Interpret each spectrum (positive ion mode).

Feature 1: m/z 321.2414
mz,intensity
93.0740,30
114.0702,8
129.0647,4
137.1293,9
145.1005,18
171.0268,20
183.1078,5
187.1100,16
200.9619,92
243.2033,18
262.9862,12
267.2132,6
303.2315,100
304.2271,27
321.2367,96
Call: Best ion formula, uncertain: C20H33O3+. Elutes at 0.5 min.

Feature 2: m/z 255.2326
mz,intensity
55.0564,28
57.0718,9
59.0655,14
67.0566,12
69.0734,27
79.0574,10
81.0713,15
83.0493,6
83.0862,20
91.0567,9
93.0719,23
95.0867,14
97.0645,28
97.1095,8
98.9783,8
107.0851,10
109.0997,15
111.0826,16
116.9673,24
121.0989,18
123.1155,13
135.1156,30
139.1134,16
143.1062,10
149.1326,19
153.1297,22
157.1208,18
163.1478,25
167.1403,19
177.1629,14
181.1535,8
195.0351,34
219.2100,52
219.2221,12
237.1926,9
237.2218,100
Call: Precursor loses H2O to 237.2218. By mass alone: 95.0867 C7H11+, 83.0862 C6H11+. Elutes at 0.7 min.

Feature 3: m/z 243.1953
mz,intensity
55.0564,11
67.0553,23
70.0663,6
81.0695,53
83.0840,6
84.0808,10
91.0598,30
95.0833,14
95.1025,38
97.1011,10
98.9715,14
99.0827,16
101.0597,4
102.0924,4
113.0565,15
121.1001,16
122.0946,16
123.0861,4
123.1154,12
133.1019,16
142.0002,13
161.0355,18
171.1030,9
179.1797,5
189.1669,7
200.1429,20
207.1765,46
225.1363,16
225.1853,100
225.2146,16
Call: Likely formula C14H26O3 ([M+H]+, ion C14H27O3+). Elutes at 0.5 min.

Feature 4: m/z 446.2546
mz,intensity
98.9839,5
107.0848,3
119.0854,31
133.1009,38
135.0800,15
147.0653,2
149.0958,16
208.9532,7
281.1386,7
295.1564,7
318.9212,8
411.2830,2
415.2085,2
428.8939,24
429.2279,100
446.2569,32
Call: Formula candidates: C25H36NO6+ (score 0.62, explains 66%). If right, neutral C25H32O6, [M+NH4]+. Under C25H36NO6+: main product ions: 429.2279 C25H33O6+, 295.1564 C16H23O5+, 281.1386 C15H21O5+, 149.0958 C10H13O+, 135.0800 C9H11O+, 133.1009 C10H13+, 119.0854 C9H11+. Precursor loses NH3 to 429.2279. Elutes at 0.8 min.

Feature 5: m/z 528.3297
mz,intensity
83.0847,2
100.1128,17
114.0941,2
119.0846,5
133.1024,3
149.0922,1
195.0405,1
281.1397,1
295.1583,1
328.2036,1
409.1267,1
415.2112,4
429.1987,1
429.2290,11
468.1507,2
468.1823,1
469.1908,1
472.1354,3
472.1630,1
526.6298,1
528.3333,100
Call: By mass alone: 149.0922 C5H13N2O3+, 133.1024 C10H13+, 100.1128 C6H14N+, 83.0847 C6H11+. Elutes at 0.9 min.

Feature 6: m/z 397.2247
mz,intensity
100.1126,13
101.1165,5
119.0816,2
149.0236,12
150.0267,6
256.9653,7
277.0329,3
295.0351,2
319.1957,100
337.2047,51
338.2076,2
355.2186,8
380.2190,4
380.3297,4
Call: Precursor loses C2H4O2 to 337.2047. By mass alone: 100.1126 C6H14N+. Elutes at 0.9 min.

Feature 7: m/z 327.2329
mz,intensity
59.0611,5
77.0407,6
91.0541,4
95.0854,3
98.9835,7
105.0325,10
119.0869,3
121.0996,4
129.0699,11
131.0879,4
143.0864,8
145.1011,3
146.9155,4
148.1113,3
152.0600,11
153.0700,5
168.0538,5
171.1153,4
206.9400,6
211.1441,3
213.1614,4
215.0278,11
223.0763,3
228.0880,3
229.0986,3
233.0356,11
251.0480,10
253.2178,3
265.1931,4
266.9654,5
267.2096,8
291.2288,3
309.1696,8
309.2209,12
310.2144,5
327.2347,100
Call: Ion formula C22H31O2+; adduct and structure open. Elutes at 0.8 min.

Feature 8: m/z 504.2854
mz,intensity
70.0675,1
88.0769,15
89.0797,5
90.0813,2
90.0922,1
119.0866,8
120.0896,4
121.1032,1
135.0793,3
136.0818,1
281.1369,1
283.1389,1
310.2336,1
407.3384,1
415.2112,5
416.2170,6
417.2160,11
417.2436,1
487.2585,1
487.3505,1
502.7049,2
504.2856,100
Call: By mass alone: 119.0866 C9H11+, 88.0769 C4H10NO+. Elutes at 0.6 min.

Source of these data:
Organism or sample type: Homo sapiens
Strain: Huh-7
Material: cultured liver cells
Method: positive mode QTOF
Project: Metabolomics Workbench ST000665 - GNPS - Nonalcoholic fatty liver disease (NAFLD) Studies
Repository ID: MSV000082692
